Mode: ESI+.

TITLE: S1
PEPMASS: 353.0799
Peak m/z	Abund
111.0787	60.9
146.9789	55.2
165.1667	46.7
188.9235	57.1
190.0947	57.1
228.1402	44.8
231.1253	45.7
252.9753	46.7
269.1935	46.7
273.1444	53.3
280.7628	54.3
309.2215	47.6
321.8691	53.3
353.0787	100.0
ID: Best ion formula, uncertain: C18H18KO5+. Another ion of the same compound would help confirm this. Much of the strong signal is not assigned to this ion. RT 0.8 min.

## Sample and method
Organism or sample type: Homo sapiens
Instrument: maXis
Preparation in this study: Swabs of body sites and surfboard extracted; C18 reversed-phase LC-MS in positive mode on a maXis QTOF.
This injection: material: skin swab: Hand; method: C18 reversed phase, positive mode, maXis
Project: Surferbiome Ireland
